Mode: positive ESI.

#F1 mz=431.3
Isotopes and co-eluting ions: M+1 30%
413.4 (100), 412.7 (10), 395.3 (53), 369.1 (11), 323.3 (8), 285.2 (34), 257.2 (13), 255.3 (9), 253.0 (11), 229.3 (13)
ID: Tentative composition C24H40NaO5+. This spectrum alone may not be enough to confirm it. RT = 65.2 min Energy setting: 35.

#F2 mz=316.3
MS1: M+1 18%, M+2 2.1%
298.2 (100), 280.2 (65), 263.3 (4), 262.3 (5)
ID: Tentative composition C18H38NO3+. This spectrum alone may not be enough to confirm it. RT = 65.2 min Energy setting: 35.

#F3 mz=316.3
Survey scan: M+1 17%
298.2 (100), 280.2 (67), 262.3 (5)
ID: Tentative composition C18H38NO3+. This spectrum alone may not be enough to confirm it. RT = 65.3 min Energy setting: 35.

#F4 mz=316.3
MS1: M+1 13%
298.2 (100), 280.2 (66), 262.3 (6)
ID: Tentative composition C18H38NO3+. This spectrum alone may not be enough to confirm it. RT = 65.3 min Energy setting: 35.

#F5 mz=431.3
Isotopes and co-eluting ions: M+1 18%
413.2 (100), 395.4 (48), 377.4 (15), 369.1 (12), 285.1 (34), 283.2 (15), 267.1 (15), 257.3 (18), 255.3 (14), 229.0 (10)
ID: Tentative composition C24H40NaO5+. This spectrum alone may not be enough to confirm it. RT = 65.3 min Energy setting: 35.

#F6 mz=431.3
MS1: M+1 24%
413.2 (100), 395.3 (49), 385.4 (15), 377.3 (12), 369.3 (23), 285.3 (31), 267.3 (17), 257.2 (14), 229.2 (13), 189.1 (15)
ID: Tentative composition C24H40NaO5+. This spectrum alone may not be enough to confirm it. RT = 65.4 min Energy setting: 35.

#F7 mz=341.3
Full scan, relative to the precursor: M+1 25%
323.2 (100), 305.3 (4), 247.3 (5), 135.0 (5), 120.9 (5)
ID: Tentative composition C23H33O2+. This spectrum alone may not be enough to confirm it. RT = 65.4 min Energy setting: 35.

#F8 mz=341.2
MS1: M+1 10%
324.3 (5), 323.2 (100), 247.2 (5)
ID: Tentative composition C23H33O2+. This spectrum alone may not be enough to confirm it. RT = 65.5 min Energy setting: 35.

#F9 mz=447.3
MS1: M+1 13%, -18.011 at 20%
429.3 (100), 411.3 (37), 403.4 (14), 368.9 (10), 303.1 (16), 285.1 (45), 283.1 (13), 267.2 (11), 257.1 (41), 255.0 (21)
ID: Tentative composition C26H39O6+. This spectrum alone may not be enough to confirm it. RT = 65.5 min Energy setting: 35.

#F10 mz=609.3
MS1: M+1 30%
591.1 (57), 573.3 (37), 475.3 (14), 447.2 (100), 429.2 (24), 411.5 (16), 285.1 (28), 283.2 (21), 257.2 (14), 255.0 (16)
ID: Tentative composition C33H45N4O7+. This spectrum alone may not be enough to confirm it. RT = 65.5 min Energy setting: 35.

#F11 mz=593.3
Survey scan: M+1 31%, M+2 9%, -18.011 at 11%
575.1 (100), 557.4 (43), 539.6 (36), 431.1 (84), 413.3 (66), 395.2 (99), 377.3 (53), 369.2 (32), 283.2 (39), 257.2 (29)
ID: Tentative composition C32H49O10+. This spectrum alone may not be enough to confirm it. RT = 66.4 min Energy setting: 35.

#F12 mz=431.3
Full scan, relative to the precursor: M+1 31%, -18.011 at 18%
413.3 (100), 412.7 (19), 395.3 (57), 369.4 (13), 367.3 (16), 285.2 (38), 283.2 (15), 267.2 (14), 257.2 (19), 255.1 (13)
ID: Tentative composition C24H40NaO5+. This spectrum alone may not be enough to confirm it. RT = 67.3 min Energy setting: 35.

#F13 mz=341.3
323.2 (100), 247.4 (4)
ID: Tentative composition C23H33O2+. This spectrum alone may not be enough to confirm it. RT = 67.4 min Energy setting: 35.

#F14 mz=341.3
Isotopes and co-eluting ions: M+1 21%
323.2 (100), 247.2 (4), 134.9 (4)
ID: Tentative composition C23H33O2+. This spectrum alone may not be enough to confirm it. RT = 67.4 min Energy setting: 35.

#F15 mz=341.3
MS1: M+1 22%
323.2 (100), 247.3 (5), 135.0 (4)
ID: Tentative composition C23H33O2+. This spectrum alone may not be enough to confirm it. RT = 67.8 min Energy setting: 35.

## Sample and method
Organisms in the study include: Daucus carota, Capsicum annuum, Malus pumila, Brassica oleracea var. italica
MS platform: LTQ-FT (Thermo Fisher Scientific)
This injection: isolate: KDRI2022_SE62_KP008; tissue: fruit; organism: Capsicum annuum
Study: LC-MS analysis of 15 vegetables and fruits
